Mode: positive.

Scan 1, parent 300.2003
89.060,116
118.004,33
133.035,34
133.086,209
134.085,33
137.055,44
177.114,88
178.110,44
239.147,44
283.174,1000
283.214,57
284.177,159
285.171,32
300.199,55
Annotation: Losses from the precursor: NH3 to 283.174. Small ions: 89.060 C4H9O2+. Observed at 2.2 min.

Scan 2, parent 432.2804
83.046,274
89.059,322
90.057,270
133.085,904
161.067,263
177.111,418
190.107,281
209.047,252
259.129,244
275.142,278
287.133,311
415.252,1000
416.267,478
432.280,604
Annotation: Ion formula probably C18H42NO10+. The call may need more than this one scan. Observed at 2.2 min.

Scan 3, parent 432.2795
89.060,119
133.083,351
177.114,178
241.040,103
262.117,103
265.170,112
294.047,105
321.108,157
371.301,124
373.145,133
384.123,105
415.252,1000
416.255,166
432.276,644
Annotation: Ion formula C18H42NO10+; adduct and structure open. Another ion of the same compound would help confirm this. Observed at 2.2 min.

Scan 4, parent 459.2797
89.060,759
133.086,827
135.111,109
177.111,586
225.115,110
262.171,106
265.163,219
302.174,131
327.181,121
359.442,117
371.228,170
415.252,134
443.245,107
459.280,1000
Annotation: Assigned ions: 415.252 C18H39O10+, 371.228 C16H35O9+, 265.163 C12H25O6+, 177.111 C8H17O4+, 133.086 C6H13O3+, 89.060 C4H9O2+. Likely decaethylene glycol, OCCOCCOCCOCCOCCOCCOCCOCCOCCOCCO (C20H42O11, [M+H]+). Likely class: Organooxygen compounds. Observed at 2.3 min.
Possible structures for C20H42O11 [M+H]+ (probability): decaethylene glycol, OCCOCCOCCOCCOCCOCCOCCOCCOCCOCCO: 83%; other: 17%

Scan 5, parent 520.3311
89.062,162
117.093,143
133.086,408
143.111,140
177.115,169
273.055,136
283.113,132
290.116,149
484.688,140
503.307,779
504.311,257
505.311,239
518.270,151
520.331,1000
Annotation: Peaks explained: 503.307 C22H47O12+, 133.086 C6H13O3+. Ion formula probably C22H50NO12+. Observed at 2.5 min.

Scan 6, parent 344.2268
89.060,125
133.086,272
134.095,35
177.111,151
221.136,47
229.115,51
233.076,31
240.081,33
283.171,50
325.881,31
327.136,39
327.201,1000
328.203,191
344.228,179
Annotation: Ion formula probably C14H34NO8+. The call may need more than this one scan. Observed at 2.2 min.
Possible structures for C14H30O8 [M+NH4]+ (probability): heptaethylene glycol, OCCOCCOCCOCCOCCOCCOCCO: 51%; other: 49%

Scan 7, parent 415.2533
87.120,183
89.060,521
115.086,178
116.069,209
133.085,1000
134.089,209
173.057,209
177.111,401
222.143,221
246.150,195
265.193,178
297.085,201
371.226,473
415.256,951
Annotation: Small ions: 115.086 C5H11N2O+, 89.060 C4H9O2+. Observed at 2.2 min.

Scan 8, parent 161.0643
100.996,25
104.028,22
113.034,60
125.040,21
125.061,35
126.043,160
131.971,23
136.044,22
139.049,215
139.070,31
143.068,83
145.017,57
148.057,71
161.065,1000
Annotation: Small ions: 113.034 C4H5N2O2+. Observed at 2.3 min.

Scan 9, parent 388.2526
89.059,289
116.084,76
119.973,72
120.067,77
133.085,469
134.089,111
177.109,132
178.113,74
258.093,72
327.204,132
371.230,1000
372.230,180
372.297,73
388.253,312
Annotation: Fragments: 133.085 C6H13O3+, 89.059 C4H9O2+. Ion formula probably C16H38NO9+. Observed at 2.2 min.

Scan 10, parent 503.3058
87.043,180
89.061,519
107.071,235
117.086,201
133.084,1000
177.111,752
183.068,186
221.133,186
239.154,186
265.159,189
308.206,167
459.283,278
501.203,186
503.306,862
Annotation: Ion formula C22H47O12+; adduct and structure open. A better scan would help confirm this. Observed at 2.5 min.

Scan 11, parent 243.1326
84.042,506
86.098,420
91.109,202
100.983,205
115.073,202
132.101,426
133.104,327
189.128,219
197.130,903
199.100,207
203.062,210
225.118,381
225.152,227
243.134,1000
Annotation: Likely formula C11H18N2O4 ([M+H]+, ion C11H19N2O4+). Some main peaks are unassigned, so the spectrum may be mixed. Observed at 2.5 min.

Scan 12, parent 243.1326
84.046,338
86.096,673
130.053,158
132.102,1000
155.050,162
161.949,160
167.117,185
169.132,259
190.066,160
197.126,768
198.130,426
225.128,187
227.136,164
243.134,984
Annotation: Likely formula C11H18N2O4 ([M+H]+, ion C11H19N2O4+). Observed at 2.4 min.

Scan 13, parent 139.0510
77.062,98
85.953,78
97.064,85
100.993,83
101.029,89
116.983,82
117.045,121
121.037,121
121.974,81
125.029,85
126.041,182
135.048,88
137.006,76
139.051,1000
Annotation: No confident match or formula. Observed at 2.1 min.

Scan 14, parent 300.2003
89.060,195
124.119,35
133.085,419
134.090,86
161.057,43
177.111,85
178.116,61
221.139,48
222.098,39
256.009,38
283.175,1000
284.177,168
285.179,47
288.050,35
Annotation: Losses from the precursor: NH3 to 283.175. Small ions: 89.060 C4H9O2+. Observed at 2.1 min.

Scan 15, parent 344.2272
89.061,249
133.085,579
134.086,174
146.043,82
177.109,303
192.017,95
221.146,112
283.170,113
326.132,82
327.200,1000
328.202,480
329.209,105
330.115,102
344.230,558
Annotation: Losses from the precursor: NH3 to 327.200. Observed at 2.1 min.

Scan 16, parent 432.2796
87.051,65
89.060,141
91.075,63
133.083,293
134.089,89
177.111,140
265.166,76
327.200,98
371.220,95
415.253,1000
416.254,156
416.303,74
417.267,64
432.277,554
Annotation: Ion formula probably C18H42NO10+. The call may need more than this one scan. Observed at 2.4 min.
Possible structures for C18H38O10 [M+NH4]+ (probability): Nonaethylene glycol, OCCOCCOCCOCCOCCOCCOCCOCCOCCO: 41%; other: 59%

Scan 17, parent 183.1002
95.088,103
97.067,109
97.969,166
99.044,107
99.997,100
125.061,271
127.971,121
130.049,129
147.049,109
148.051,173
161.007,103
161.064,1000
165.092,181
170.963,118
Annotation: Ion formula probably C10H15O3+. Some main peaks are unassigned, so the spectrum may be mixed. Observed at 2.3 min.

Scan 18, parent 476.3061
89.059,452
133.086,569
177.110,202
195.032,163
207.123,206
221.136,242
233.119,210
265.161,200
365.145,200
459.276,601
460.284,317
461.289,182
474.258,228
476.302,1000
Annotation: Ion formula probably C20H46NO11+. A better scan would help confirm this. Observed at 2.5 min.

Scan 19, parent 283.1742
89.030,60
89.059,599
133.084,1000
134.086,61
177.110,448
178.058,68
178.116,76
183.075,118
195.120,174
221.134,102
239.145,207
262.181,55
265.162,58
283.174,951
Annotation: Ion formula C12H27O7+; adduct and structure open. A better scan would help confirm this. Some main peaks are unassigned, so the spectrum may be mixed. Observed at 2.2 min.

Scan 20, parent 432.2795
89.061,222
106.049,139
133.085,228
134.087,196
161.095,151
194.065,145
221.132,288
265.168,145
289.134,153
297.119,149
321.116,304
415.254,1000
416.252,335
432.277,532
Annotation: Ion formula probably C18H42NO10+. Another ion of the same compound would help confirm this. Some main peaks are unassigned, so the spectrum may be mixed. Observed at 2.3 min.

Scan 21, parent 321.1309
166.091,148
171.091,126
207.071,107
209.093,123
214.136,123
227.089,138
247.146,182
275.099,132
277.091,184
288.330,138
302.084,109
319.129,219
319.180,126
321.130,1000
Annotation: Ion formula probably C12H26KO7+. Another ion of the same compound would help confirm this. Some main peaks are unassigned, so the spectrum may be mixed. Observed at 2.2 min.

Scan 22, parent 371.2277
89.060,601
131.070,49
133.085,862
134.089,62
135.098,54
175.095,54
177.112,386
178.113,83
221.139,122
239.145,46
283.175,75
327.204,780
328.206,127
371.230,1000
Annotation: Candidate ion formulas, none certain: C17H31N4O5+ 0.21. Small ions: 131.070 C6H11O3+, 89.060 C4H9O2+. Observed at 2.4 min.

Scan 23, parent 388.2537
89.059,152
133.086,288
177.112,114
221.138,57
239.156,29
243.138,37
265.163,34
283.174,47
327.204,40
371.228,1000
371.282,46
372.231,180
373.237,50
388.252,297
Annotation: Ion formula probably C16H38NO9+. Another ion of the same compound would help confirm this. Observed at 2.4 min.

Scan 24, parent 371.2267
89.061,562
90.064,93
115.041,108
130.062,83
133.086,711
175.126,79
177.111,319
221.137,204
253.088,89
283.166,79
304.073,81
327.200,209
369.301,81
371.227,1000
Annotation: Fragment formulas: 327.200 C14H31O8+, 221.137 C10H21O5+, 177.111 C8H17O4+, 133.086 C6H13O3+. Ion formula C16H35O9+; adduct and structure open. Observed at 2.2 min.

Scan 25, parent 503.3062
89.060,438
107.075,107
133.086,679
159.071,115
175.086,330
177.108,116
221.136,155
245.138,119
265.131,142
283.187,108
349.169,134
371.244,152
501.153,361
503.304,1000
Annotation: Ion formula C22H47O12+; adduct and structure open. A better scan would help confirm this. Observed at 2.5 min.

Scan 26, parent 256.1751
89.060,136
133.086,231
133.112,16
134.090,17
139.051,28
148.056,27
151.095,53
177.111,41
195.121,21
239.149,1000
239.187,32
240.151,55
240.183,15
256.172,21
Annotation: Fragment formulas: 239.149 C10H23O6+, 177.111 C8H17O4+, 151.095 C6H15O4+, 133.086 C6H13O3+, 89.060 C4H9O2+. Likely pentaethylene glycol, OCCOCCOCCOCCOCCO (C10H22O6, [M+NH4]+). Observed at 2.1 min.
Possible structures for C10H22O6 [M+NH4]+ (probability): pentaethylene glycol, OCCOCCOCCOCCOCCO: 88%; other: 12%

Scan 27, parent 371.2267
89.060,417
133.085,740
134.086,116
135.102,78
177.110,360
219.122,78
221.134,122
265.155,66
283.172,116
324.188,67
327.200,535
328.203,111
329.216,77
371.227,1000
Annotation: Ion formula C16H35O9+; adduct and structure open. A better scan would help confirm this. Observed at 2.4 min.

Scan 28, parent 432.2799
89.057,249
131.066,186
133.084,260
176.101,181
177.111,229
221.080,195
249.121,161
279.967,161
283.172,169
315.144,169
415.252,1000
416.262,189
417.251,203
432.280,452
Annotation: Ion formula probably C18H42NO10+. Another ion of the same compound would help confirm this. Some main peaks are unassigned, so the spectrum may be mixed. Observed at 2.2 min.

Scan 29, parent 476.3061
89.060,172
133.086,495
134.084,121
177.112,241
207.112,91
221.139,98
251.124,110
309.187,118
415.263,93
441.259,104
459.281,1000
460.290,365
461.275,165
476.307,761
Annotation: Fragment formulas: 459.281 C20H43O11+, 177.112 C8H17O4+, 133.086 C6H13O3+. Likely decaethylene glycol, OCCOCCOCCOCCOCCOCCOCCOCCOCCOCCO (C20H42O11, [M+NH4]+). Observed at 2.5 min.
Possible structures for C20H42O11 [M+NH4]+ (probability): decaethylene glycol, OCCOCCOCCOCCOCCOCCOCCOCCOCCOCCO: 85%; other: 15%

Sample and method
Source: Homo sapiens
Acquired on: maXis
Material: skin swab, thumb
Method: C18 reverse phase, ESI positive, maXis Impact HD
Clinical group: healthy
Extract: ethanol-water (1:1)
Data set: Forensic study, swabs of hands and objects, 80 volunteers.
